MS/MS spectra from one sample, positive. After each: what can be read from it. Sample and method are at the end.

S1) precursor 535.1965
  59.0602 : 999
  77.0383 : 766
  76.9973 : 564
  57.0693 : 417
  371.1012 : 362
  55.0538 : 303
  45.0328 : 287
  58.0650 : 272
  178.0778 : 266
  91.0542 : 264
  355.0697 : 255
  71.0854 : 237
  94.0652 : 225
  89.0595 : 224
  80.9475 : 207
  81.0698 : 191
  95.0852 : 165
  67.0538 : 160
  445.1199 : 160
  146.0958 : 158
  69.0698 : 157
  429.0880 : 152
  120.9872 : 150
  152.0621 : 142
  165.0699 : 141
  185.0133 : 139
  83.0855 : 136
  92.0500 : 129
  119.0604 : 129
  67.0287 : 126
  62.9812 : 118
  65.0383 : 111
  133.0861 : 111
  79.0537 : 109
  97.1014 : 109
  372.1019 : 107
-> Low-mass fragments fit 133.0861 C6H13O3+, 119.0604 C7H7N2+, 97.1014 C7H13+, 95.0852 C7H11+, 94.0652 C6H8N+, 92.0500 C6H6N+, 91.0542 C7H7+, 89.0595 C4H9O2+, 83.0855 C6H11+, 81.0698 C6H9+, 77.0383 C6H5+, 71.0854 C5H11+, 69.0698 C5H9+, 67.0287 C3H3N2+, 65.0383 C5H5+, 59.0602 C2H7N2+, 58.0650 C3H8N+. Possible markers: 91.0542 (benzyl or tropylium), 89.0595 (polyethylene glycol unit). No confident formula. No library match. Retention 1219 s.

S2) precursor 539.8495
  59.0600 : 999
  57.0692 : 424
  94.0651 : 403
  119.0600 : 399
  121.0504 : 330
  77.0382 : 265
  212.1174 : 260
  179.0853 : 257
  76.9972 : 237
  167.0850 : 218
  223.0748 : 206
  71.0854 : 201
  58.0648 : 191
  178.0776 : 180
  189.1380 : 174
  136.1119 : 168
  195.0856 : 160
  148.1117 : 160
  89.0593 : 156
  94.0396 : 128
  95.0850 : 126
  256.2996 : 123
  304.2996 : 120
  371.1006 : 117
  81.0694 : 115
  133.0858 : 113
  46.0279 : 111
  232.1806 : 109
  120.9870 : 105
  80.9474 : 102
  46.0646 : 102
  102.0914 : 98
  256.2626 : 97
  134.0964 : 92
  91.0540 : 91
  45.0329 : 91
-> Low-mass fragments fit 136.1119 C9H14N+, 134.0964 C9H12N+, 133.0858 C6H13O3+, 119.0600 C7H7N2+, 102.0914 C5H12NO+, 94.0651 C6H8N+, 94.0396 C4H4N3+, 91.0540 C7H7+, 89.0593 C4H9O2+, 77.0382 C6H5+, 71.0854 C5H11+, 59.0600 C2H7N2+, 58.0648 C3H8N+. Possible markers: 89.0593 (polyethylene glycol unit). No confident formula. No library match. Retention 1216 s.

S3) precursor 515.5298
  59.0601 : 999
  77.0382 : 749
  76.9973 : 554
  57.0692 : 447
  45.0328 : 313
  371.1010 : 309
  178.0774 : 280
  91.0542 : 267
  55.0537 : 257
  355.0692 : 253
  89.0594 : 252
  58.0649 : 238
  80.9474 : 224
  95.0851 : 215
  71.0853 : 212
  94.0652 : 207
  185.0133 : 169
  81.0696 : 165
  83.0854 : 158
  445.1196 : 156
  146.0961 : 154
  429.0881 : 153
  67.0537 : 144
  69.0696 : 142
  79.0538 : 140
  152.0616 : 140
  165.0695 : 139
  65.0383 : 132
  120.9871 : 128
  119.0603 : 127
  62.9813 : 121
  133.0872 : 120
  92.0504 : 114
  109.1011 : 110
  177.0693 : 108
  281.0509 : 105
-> Low-mass fragments fit 119.0603 C7H7N2+, 109.1011 C8H13+, 94.0652 C6H8N+, 91.0542 C7H7+, 89.0594 C4H9O2+, 83.0854 C6H11+, 81.0696 C6H9+, 79.0538 C6H7+, 77.0382 C6H5+, 71.0853 C5H11+, 69.0696 C5H9+, 65.0383 C5H5+, 59.0601 C2H7N2+, 58.0649 C3H8N+. Possible markers: 91.0542 (benzyl or tropylium), 89.0594 (polyethylene glycol unit). No confident formula. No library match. Retention 1215 s.

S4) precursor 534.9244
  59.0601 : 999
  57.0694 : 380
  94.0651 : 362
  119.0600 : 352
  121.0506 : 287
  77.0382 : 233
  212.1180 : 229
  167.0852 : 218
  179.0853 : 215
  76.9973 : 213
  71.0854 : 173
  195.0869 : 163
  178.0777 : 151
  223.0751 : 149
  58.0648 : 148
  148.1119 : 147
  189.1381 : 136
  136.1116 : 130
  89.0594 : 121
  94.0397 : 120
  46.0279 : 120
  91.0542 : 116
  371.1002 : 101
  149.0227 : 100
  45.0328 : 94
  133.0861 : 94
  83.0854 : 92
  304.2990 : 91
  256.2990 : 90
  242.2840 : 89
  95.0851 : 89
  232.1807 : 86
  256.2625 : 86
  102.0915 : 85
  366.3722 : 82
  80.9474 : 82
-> Low-mass fragments fit 148.1119 C10H14N+, 133.0861 C6H13O3+, 102.0915 C5H12NO+, 94.0651 C6H8N+, 94.0397 C4H4N3+, 91.0542 C7H7+, 89.0594 C4H9O2+, 83.0854 C6H11+, 77.0382 C6H5+, 71.0854 C5H11+, 59.0601 C2H7N2+, 58.0648 C3H8N+. No confident formula. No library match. Retention 1213 s.

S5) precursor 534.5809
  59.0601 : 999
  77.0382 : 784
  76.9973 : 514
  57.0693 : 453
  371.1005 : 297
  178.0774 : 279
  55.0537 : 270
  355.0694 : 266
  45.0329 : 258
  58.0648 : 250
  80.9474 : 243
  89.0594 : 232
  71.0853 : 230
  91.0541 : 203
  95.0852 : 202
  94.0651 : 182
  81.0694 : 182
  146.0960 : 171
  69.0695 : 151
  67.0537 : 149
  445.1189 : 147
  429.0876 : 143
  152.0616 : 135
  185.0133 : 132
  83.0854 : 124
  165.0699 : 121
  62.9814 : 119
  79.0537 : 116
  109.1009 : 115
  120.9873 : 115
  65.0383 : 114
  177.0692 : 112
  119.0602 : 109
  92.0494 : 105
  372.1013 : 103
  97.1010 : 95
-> Low-mass fragments fit 119.0602 C7H7N2+, 109.1009 C8H13+, 97.1010 C7H13+, 95.0852 C7H11+, 94.0651 C6H8N+, 92.0494 C6H6N+, 91.0541 C7H7+, 89.0594 C4H9O2+, 83.0854 C6H11+, 77.0382 C6H5+, 71.0853 C5H11+, 69.0695 C5H9+, 65.0383 C5H5+, 59.0601 C2H7N2+, 58.0648 C3H8N+. Possible markers: 91.0541 (benzyl or tropylium), 89.0594 (polyethylene glycol unit). No confident formula. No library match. Retention 1212 s.

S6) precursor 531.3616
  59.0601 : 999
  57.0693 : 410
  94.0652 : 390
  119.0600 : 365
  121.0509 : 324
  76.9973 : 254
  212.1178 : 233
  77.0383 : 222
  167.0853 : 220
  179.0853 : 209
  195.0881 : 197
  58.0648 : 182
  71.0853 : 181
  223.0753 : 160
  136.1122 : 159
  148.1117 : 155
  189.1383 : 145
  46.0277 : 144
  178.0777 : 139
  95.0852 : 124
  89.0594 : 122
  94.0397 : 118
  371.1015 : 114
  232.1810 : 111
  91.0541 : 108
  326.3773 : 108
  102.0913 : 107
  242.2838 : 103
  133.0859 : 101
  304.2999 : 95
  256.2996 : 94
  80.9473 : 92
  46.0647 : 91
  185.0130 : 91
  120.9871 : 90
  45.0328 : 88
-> Low-mass fragments fit 148.1117 C10H14N+, 136.1122 C9H14N+, 133.0859 C6H13O3+, 119.0600 C7H7N2+, 102.0913 C5H12NO+, 95.0852 C7H11+, 94.0652 C6H8N+, 94.0397 C4H4N3+, 91.0541 C7H7+, 89.0594 C4H9O2+, 77.0383 C6H5+, 71.0853 C5H11+, 59.0601 C2H7N2+, 58.0648 C3H8N+, 46.0647 C2H8N+. No confident formula. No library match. Retention 1220 s.

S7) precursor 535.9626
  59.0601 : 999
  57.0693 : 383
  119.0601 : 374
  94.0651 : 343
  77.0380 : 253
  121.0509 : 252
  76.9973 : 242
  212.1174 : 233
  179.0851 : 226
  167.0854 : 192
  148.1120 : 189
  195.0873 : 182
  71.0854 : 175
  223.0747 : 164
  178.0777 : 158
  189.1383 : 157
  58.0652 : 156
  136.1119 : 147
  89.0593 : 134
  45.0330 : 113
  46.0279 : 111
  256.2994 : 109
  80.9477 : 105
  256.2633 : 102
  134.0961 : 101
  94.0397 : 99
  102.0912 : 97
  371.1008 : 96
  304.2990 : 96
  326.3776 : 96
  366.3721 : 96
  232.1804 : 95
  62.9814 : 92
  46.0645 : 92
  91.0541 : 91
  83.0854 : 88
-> Low-mass fragments fit 148.1120 C10H14N+, 136.1119 C9H14N+, 134.0961 C9H12N+, 119.0601 C7H7N2+, 102.0912 C5H12NO+, 94.0651 C6H8N+, 94.0397 C4H4N3+, 91.0541 C7H7+, 89.0593 C4H9O2+, 83.0854 C6H11+, 71.0854 C5H11+, 59.0601 C2H7N2+, 58.0652 C3H8N+. No confident formula. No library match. Retention 1218 s.

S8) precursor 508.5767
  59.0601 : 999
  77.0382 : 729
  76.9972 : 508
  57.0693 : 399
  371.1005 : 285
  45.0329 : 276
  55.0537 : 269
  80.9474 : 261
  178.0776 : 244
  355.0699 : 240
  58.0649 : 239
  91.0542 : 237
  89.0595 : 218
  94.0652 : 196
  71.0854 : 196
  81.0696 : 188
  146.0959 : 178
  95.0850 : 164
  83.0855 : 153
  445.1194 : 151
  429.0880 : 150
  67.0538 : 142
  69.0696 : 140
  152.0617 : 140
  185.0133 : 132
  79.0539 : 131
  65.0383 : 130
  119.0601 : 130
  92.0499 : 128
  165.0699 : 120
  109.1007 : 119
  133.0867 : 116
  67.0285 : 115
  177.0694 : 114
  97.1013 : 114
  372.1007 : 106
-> Low-mass fragments fit 119.0601 C7H7N2+, 97.1013 C7H13+, 94.0652 C6H8N+, 92.0499 C6H6N+, 91.0542 C7H7+, 89.0595 C4H9O2+, 83.0855 C6H11+, 81.0696 C6H9+, 79.0539 C6H7+, 77.0382 C6H5+, 71.0854 C5H11+, 69.0696 C5H9+, 65.0383 C5H5+, 59.0601 C2H7N2+, 58.0649 C3H8N+. Possible markers: 91.0542 (benzyl or tropylium), 89.0595 (polyethylene glycol unit). No confident formula. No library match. Retention 1213 s.

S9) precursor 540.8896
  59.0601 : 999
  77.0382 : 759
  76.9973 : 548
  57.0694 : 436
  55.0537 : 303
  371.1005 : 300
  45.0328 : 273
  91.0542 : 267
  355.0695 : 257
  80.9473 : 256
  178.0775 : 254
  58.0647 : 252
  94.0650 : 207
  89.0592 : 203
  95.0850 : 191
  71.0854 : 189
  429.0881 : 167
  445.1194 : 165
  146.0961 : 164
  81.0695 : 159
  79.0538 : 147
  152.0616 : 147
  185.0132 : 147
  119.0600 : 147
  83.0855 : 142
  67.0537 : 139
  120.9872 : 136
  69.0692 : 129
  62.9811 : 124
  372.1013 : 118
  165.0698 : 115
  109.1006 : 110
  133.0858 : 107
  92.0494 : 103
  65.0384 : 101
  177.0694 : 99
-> Low-mass fragments fit 133.0858 C6H13O3+, 119.0600 C7H7N2+, 94.0650 C6H8N+, 92.0494 C6H6N+, 91.0542 C7H7+, 83.0855 C6H11+, 81.0695 C6H9+, 77.0382 C6H5+, 71.0854 C5H11+, 65.0384 C5H5+, 59.0601 C2H7N2+, 58.0647 C3H8N+. Possible markers: 91.0542 (benzyl or tropylium). No confident formula. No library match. Retention 1216 s.

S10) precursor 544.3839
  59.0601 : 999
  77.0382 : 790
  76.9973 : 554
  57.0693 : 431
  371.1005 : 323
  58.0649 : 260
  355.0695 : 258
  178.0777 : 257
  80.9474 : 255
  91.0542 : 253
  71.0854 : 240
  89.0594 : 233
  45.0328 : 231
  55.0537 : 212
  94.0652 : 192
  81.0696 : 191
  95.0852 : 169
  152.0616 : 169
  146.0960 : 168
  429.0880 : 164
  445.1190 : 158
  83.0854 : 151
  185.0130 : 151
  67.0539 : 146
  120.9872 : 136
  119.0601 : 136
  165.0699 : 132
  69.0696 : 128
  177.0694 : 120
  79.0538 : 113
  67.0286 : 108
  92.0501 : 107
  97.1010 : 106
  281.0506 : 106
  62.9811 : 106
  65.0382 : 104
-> Low-mass fragments fit 119.0601 C7H7N2+, 97.1010 C7H13+, 95.0852 C7H11+, 94.0652 C6H8N+, 91.0542 C7H7+, 89.0594 C4H9O2+, 83.0854 C6H11+, 81.0696 C6H9+, 77.0382 C6H5+, 71.0854 C5H11+, 69.0696 C5H9+, 67.0539 C5H7+, 65.0382 C5H5+, 59.0601 C2H7N2+, 58.0649 C3H8N+. Possible markers: 91.0542 (benzyl or tropylium), 89.0594 (polyethylene glycol unit). No confident formula. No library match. Retention 1216 s.

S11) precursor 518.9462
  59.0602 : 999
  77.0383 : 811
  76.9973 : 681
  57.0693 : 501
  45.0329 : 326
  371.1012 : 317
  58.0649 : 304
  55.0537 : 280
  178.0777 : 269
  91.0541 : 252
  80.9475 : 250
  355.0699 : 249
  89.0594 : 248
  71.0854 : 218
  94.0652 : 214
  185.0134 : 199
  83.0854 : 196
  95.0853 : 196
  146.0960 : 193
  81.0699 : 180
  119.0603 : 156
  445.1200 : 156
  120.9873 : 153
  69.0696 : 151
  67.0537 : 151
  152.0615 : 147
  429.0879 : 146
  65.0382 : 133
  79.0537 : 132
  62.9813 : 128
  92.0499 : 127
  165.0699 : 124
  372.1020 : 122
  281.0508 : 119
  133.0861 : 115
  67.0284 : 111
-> Low-mass fragments fit 133.0861 C6H13O3+, 119.0603 C7H7N2+, 95.0853 C7H11+, 94.0652 C6H8N+, 92.0499 C6H6N+, 91.0541 C7H7+, 89.0594 C4H9O2+, 83.0854 C6H11+, 81.0699 C6H9+, 77.0383 C6H5+, 71.0854 C5H11+, 69.0696 C5H9+, 65.0382 C5H5+, 59.0602 C2H7N2+, 58.0649 C3H8N+. Possible markers: 91.0541 (benzyl or tropylium), 89.0594 (polyethylene glycol unit). No confident formula. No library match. Retention 1220 s.

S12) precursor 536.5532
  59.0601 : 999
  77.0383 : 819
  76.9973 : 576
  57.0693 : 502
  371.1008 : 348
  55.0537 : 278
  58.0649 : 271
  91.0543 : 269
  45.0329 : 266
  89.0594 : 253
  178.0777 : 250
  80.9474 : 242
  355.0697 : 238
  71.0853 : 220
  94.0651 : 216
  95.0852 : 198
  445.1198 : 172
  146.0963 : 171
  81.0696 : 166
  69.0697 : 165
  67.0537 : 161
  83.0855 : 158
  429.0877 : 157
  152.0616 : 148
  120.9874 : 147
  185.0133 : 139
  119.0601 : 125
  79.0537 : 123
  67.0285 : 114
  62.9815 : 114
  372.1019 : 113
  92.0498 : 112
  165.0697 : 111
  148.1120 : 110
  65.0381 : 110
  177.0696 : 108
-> Low-mass fragments fit 148.1120 C10H14N+, 119.0601 C7H7N2+, 95.0852 C7H11+, 94.0651 C6H8N+, 92.0498 C6H6N+, 91.0543 C7H7+, 89.0594 C4H9O2+, 83.0855 C6H11+, 81.0696 C6H9+, 77.0383 C6H5+, 71.0853 C5H11+, 69.0697 C5H9+, 59.0601 C2H7N2+, 58.0649 C3H8N+. Possible markers: 91.0543 (benzyl or tropylium), 89.0594 (polyethylene glycol unit). No confident formula. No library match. Retention 1217 s.

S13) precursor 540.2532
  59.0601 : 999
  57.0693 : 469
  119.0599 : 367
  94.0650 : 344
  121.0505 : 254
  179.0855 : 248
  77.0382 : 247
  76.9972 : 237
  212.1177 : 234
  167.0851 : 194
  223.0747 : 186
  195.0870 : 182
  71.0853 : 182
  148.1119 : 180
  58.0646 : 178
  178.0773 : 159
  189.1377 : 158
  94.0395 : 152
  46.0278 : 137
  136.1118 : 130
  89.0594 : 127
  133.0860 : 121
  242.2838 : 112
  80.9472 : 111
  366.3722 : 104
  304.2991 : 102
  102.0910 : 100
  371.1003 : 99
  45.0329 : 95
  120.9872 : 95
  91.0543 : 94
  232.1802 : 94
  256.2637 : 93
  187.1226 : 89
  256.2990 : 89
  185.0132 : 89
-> Low-mass fragments fit 148.1119 C10H14N+, 136.1118 C9H14N+, 133.0860 C6H13O3+, 102.0910 C5H12NO+, 94.0650 C6H8N+, 91.0543 C7H7+, 89.0594 C4H9O2+, 77.0382 C6H5+, 71.0853 C5H11+, 59.0601 C2H7N2+. No confident formula. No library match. Retention 1214 s.

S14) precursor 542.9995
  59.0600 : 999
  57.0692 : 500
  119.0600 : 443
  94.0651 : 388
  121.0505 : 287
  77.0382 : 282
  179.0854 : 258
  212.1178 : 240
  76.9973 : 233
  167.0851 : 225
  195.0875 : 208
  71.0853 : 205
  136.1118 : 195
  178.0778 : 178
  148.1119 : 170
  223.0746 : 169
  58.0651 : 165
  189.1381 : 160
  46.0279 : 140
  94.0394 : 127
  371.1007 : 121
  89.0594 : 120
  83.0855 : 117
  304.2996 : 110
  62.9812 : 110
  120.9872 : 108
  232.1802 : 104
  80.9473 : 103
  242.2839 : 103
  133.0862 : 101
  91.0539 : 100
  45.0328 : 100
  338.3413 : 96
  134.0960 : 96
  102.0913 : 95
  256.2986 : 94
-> Low-mass fragments fit 148.1119 C10H14N+, 136.1118 C9H14N+, 133.0862 C6H13O3+, 119.0600 C7H7N2+, 102.0913 C5H12NO+, 94.0651 C6H8N+, 91.0539 C7H7+, 89.0594 C4H9O2+, 83.0855 C6H11+, 77.0382 C6H5+, 71.0853 C5H11+, 59.0600 C2H7N2+, 58.0651 C3H8N+. No confident formula. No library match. Retention 1215 s.

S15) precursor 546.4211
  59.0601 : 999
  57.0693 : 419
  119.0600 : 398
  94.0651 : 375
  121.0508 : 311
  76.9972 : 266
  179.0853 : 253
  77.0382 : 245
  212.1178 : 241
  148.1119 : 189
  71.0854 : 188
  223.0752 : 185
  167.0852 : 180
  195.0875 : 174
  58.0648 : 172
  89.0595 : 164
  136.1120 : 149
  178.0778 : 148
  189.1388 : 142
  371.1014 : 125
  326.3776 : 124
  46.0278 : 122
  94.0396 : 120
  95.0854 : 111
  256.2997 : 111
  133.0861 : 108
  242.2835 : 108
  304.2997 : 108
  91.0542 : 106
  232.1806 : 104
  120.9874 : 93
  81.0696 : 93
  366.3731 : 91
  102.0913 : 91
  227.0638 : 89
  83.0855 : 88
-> Low-mass fragments fit 148.1119 C10H14N+, 136.1120 C9H14N+, 133.0861 C6H13O3+, 119.0600 C7H7N2+, 102.0913 C5H12NO+, 95.0854 C7H11+, 94.0651 C6H8N+, 94.0396 C4H4N3+, 91.0542 C7H7+, 89.0595 C4H9O2+, 83.0855 C6H11+, 81.0696 C6H9+, 77.0382 C6H5+, 71.0854 C5H11+, 59.0601 C2H7N2+, 58.0648 C3H8N+. Possible markers: 89.0595 (polyethylene glycol unit). No confident formula. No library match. Retention 1219 s.

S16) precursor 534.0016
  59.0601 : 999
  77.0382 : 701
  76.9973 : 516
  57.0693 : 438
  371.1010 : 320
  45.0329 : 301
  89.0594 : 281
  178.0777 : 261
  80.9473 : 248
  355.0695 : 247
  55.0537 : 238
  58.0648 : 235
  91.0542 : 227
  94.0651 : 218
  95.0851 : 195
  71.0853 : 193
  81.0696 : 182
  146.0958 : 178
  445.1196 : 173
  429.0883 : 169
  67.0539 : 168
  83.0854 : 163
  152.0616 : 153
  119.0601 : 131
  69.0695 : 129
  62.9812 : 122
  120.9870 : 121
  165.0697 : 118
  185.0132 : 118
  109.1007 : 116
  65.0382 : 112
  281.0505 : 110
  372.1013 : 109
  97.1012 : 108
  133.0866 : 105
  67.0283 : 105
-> Low-mass fragments fit 119.0601 C7H7N2+, 97.1012 C7H13+, 94.0651 C6H8N+, 91.0542 C7H7+, 89.0594 C4H9O2+, 83.0854 C6H11+, 81.0696 C6H9+, 77.0382 C6H5+, 71.0853 C5H11+, 69.0695 C5H9+, 67.0539 C5H7+, 65.0382 C5H5+, 59.0601 C2H7N2+, 58.0648 C3H8N+. Possible markers: 91.0542 (benzyl or tropylium), 89.0594 (polyethylene glycol unit). No confident formula. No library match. Retention 1212 s.

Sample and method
Source given for the study: Water
Preparation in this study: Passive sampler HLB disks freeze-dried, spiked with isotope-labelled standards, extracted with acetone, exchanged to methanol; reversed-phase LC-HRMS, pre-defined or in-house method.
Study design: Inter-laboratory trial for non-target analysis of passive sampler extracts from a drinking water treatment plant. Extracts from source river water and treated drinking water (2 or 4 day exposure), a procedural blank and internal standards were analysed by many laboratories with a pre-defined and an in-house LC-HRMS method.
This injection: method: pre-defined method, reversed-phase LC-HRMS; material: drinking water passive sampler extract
